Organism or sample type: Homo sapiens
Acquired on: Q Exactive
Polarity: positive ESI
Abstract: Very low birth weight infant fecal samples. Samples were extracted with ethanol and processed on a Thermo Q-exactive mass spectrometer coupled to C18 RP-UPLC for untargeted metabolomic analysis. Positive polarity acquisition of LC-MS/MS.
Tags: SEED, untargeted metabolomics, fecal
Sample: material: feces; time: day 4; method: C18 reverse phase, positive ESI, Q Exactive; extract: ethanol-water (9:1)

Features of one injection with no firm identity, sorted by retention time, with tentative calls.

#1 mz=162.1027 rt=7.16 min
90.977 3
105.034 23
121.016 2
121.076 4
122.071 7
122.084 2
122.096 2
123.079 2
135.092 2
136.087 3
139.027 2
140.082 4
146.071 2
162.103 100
Ion C9H12N3+, likely [M+H]+ of C9H11N3; structure open.

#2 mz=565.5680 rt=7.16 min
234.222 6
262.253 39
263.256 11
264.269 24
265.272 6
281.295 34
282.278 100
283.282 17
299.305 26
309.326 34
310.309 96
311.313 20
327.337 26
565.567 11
[M+H]+ of C36H72N2O2; probably N-[2-(hexadecanoylamino)ethyl]octadecanamide, CCCCCCCCCCCCCCCCCC(=O)NCCNC(=O)CCCCCCCCCCCCCCC or a near isomer. (p = 0.71).
Peak formulas, by exact mass: 234.222 = C16H28N+; 262.253 = C18H32N+; 264.269 = C18H34N+; 281.295 = C18H37N2+; 282.278 = C18H36NO+; 299.305 = C18H39N2O+; 309.326 = C20H41N2+; 310.309 = C20H40NO+; 327.337 = C20H43N2O+; 565.567 = C36H73N2O2+ (precursor)
Possible structures for C36H72N2O2 [M+H]+ (probability): N-[2-(hexadecanoylamino)ethyl]octadecanamide, CCCCCCCCCCCCCCCCCC(=O)NCCNC(=O)CCCCCCCCCCCCCCC: 0.71; not listed: 0.29

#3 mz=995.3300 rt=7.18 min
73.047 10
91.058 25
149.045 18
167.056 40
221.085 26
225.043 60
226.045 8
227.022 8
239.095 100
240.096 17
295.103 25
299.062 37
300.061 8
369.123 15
Likely siloxane background ion. (p = 0.95)

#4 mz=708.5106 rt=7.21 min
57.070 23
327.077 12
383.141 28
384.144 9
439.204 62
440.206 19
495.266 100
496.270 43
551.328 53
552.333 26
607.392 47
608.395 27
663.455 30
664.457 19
Neutral losses: C2H7N to 663.455. Small ions: 57.070 C4H9+.

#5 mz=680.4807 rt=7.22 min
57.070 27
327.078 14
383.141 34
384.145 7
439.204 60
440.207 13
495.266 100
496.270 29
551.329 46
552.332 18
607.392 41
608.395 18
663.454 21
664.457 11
[M+NH4]+ of C42H63O4P, probably Tris(2,4-di-tert-butylphenyl)phosphate, CC(C)(C)c1ccc(OP(=O)(Oc2ccc(C(C)(C)C)cc2C(C)(C)C)Oc2ccc(C(C)(C)C)cc2C(C)(C)C)c(C(C)(C)C)c1. Class: Organic phosphoric acids and derivatives. (p = 0.86).
Peak formulas, by exact mass: 57.070 = C4H9+ (piece *C(C)(C)C); 327.078 = C18H16O4P+; 383.141 = C22H24O4P+; 439.204 = C26H32O4P+; 495.266 = C30H40O4P+; 551.329 = C34H48O4P+; 607.392 = C38H56O4P+ (loss of C4H11N); 663.454 = C42H64O4P+ (loss of NH3)
Possible structures for C42H63O4P [M+NH4]+ (probability): Tris(2,4-di-tert-butylphenyl)phosphate, CC(C)(C)c1ccc(OP(=O)(Oc2ccc(C(C)(C)C)cc2C(C)(C)C)Oc2ccc(C(C)(C)C)cc2C(C)(C)C)c(C(C)(C)C)c1: 0.86; not listed: 0.14

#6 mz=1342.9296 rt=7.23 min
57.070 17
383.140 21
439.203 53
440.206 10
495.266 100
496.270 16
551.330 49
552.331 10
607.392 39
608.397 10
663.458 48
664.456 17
[2M+NH4]+ of C42H63O4P, probably Tris(2,4-di-tert-butylphenyl)phosphate, CC(C)(C)c1ccc(OP(=O)(Oc2ccc(C(C)(C)C)cc2C(C)(C)C)Oc2ccc(C(C)(C)C)cc2C(C)(C)C)c(C(C)(C)C)c1. Another ion of the same compound would help confirm this. (p = 0.75).
Peak formulas, by exact mass: 57.070 = C4H9+ (piece *C(C)(C)C)

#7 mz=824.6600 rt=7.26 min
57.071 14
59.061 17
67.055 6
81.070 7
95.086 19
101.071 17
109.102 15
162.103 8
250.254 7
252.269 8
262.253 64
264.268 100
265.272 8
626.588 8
Ion C48H90NO9+, likely [M+H]+ of C48H89NO9; structure open. (p = 0.84).
Peak formulas, by exact mass: 57.071 = C4H9+; 67.055 = C5H7+; 81.070 = C6H9+; 95.086 = C7H11+; 109.102 = C8H13+; 250.254 = C17H32N+; 252.269 = C17H34N+; 262.253 = C18H32N+; 264.268 = C18H34N+; 626.588 = C42H76NO2+

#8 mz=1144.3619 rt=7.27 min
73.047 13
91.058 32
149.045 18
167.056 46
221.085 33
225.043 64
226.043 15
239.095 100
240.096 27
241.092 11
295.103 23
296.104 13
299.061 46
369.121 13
Likely siloxane background ion. (p = 0.95)

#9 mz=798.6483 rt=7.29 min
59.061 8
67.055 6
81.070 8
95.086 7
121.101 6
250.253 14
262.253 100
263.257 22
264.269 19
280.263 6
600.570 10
A weak lead: HexCer 40:2;O3, C46H87NO9, [M+H]+. A better scan would help confirm this. (p = 0.56).
Peak formulas, by exact mass: 67.055 = C5H7+; 81.070 = C6H9+; 95.086 = C7H11+; 121.101 = C9H13+; 250.253 = C17H32N+; 262.253 = C18H32N+; 264.269 = C18H34N+; 280.263 = C18H34NO+

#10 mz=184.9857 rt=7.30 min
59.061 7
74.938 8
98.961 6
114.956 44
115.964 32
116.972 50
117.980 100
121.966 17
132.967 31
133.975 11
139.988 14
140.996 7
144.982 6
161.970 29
Likely inorganic or metal-containing ion. (p = 0.80)

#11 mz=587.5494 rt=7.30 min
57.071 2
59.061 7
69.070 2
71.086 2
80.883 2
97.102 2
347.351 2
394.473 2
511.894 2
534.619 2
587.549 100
[M+Na]+ of C36H72N2O2; a weak lead is N-[2-(hexadecanoylamino)ethyl]octadecanamide, CCCCCCCCCCCCCCCCCC(=O)NCCNC(=O)CCCCCCCCCCCCCCC or something close to it. Another ion of the same compound would help confirm this. (p = 0.60).
Peak formulas, by exact mass: 57.071 = C4H9+; 59.061 = C2H7N2+; 69.070 = C5H9+; 71.086 = C5H11+; 97.102 = C7H13+; 587.549 = C36H72N2NaO2+ (precursor)

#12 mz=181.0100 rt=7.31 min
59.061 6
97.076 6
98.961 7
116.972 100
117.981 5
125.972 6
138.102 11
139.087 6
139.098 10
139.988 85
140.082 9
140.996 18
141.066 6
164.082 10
No annotation.

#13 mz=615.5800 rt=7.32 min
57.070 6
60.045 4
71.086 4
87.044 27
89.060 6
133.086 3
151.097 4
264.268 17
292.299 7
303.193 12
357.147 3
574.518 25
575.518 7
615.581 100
[M+Na]+ of C38H76N2O2; probably CCCCCCCCCCCCCCCCCC(=O)NCCNC(=O)CCCCCCCCCCCCCCCCC or a near isomer. Class: Fatty Acyls. Another ion of the same compound would help confirm this. (p = 0.70).
Peak formulas, by exact mass: 57.070 = C4H9+; 60.045 = C2H6NO+; 71.086 = C5H11+; 87.044 = C4H7O2+; 615.581 = C38H76N2NaO2+ (precursor)

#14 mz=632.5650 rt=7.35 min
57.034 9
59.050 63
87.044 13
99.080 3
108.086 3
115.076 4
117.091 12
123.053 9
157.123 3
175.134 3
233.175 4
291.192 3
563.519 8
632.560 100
Formula candidates: C40H74NO4+ 0.33. Small ions: 87.044 C4H7O2+, 59.050 C3H7O+, 57.034 C3H5O+.

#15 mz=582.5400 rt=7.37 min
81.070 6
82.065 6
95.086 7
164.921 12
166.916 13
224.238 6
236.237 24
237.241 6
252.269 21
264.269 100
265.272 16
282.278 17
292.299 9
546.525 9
Small ions: 95.086 C7H11+, 82.065 C5H8N+, 81.070 C6H9+.

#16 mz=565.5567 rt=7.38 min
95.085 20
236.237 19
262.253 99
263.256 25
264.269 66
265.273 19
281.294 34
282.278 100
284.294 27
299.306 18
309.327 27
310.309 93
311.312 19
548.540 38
Small ions: 95.085 C7H11+.

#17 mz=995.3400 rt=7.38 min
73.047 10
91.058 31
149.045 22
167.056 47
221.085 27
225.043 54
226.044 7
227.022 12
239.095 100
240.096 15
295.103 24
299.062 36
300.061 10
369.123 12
Likely siloxane background ion. (p = 0.95)

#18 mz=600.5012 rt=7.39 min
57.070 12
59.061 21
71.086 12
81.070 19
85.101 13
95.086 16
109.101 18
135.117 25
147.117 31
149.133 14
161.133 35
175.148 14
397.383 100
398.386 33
Ion C38H66NO4+, likely [M+NH4]+ of C38H62O4; structure open. A better scan would help confirm this. (p = 0.71).
Peak formulas, by exact mass: 57.070 = C4H9+; 71.086 = C5H11+; 81.070 = C6H9+; 85.101 = C6H13+; 95.086 = C7H11+; 109.101 = C8H13+; 135.117 = C10H15+; 147.117 = C11H15+; 149.133 = C11H17+; 161.133 = C12H17+; 175.148 = C13H19+; 397.383 = C29H49+

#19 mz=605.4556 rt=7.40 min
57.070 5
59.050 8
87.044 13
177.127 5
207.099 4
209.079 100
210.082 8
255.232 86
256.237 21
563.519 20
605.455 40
Best ion formula, uncertain: C38H62NaO4+. Another ion of the same compound would help confirm this. (p = 0.74).
Peak formulas, by exact mass: 57.070 = C4H9+; 59.050 = C3H7O+; 87.044 = C4H7O2+; 177.127 = C12H17O+; 207.099 = C10H16NaO3+; 209.079 = C9H14NaO4+; 255.232 = C16H31O2+; 605.455 = C38H62NaO4+ (precursor)

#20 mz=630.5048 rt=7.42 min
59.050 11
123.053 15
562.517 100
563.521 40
Likely inorganic or metal-containing ion. (p = 0.80)

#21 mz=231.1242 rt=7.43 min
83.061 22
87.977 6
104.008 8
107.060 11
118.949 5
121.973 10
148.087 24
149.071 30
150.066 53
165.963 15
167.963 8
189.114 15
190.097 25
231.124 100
Ion formula C12H15N4O+; adduct and structure open. A better scan would help confirm this. (p = 0.95).
Peak formulas, by exact mass: 83.061 = C4H7N2+; 107.060 = C6H7N2+; 148.087 = C8H10N3+ (loss of C4H5NO); 149.071 = C8H9N2O+ (loss of C4H6N2); 150.066 = C7H8N3O+ (loss of C5H7N); 189.114 = C10H13N4+ (loss of C2H2O); 190.097 = C10H12N3O+ (loss of C2H3N); 231.124 = C12H15N4O+ (precursor)

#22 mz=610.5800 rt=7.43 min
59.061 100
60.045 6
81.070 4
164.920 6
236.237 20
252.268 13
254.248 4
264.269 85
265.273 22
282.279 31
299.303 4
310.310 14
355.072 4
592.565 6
Best ion formula, uncertain: C38H76NO4+. Class: Sphingolipids. (p = 0.74).
Peak formulas, by exact mass: 60.045 = C2H6NO+; 81.070 = C6H9+; 236.237 = C16H30N+; 252.268 = C17H34N+; 254.248 = C16H32NO+; 264.269 = C18H34N+; 282.279 = C18H36NO+; 310.310 = C20H40NO+; 592.565 = C38H74NO3+ (loss of H2O)

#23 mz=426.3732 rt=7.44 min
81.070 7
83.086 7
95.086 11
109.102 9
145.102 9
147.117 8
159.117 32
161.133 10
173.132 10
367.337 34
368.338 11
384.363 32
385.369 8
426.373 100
Best ion formula, uncertain: C29H48NO+. (p = 0.76).
Peak formulas, by exact mass: 81.070 = C6H9+; 83.086 = C6H11+; 95.086 = C7H11+; 109.102 = C8H13+; 145.102 = C11H13+; 147.117 = C11H15+; 159.117 = C12H15+; 161.133 = C12H17+; 173.132 = C13H17+; 367.337 = C27H43+ (loss of C2H5NO); 384.363 = C27H46N+ (loss of C2H2O); 426.373 = C29H48NO+ (precursor)
Possible structures (probability): CC(=O)NC1CCC2(C)C(=CC=C3C2CCC2(C)C3CCC2C(C)CCCC(C)C)C1 as [M+H]+: 0.07; CC(=O)NC1CC2C3CCC(C(C)CCCC(C)C)C3(C)CCC2C2(C)CCC(O)CC12O as [M+H-2H2O]+: 0.04; not listed: 0.89

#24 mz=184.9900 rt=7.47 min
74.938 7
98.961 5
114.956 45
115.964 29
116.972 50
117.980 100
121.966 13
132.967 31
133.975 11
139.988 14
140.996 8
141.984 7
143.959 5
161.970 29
Likely inorganic or metal-containing ion. (p = 0.80)

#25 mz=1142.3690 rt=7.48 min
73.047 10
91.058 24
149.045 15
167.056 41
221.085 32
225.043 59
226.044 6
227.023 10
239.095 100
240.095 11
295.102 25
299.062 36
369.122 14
Likely siloxane background ion. (p = 0.95)

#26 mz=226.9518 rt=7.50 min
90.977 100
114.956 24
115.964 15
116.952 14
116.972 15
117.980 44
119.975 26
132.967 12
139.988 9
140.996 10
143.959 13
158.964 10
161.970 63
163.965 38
Likely inorganic or metal-containing ion. (p = 0.80)

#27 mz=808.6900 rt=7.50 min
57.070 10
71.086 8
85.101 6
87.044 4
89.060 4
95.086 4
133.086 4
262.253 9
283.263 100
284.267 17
Best ion formula, uncertain: C45H94NO10+. (p = 0.59).
Peak formulas, by exact mass: 57.070 = C4H9+; 71.086 = C5H11+; 85.101 = C6H13+; 87.044 = C4H7O2+; 95.086 = C7H11+; 262.253 = C18H32N+; 283.263 = C18H35O2+
Possible structures for C45H90O10 [M+NH4]+ (probability): CCCCCCCCCCCCCCCC(=O)OCCOCCOCCOCCOCCOCCOCCOCCOCCCCCCCCCCCCC: 0.48; not listed: 0.52

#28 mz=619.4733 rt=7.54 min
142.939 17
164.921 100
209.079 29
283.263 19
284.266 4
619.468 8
Best ion formula, uncertain: C39H64NaO4+. Another ion of the same compound would help confirm this. Some main peaks are unassigned, so the spectrum may be mixed.

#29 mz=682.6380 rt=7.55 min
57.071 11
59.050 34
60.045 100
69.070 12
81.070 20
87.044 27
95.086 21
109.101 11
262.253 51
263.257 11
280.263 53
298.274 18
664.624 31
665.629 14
Ion C42H84NO5+, likely [M+H]+ of C42H83NO5; structure open. (p = 0.98).
Peak formulas, by exact mass: 57.071 = C4H9+; 59.050 = C3H7O+; 60.045 = C2H6NO+; 69.070 = C5H9+; 81.070 = C6H9+; 87.044 = C4H7O2+; 95.086 = C7H11+; 109.101 = C8H13+; 262.253 = C18H32N+; 280.263 = C18H34NO+; 298.274 = C18H36NO2+; 664.624 = C42H82NO4+ (loss of H2O)
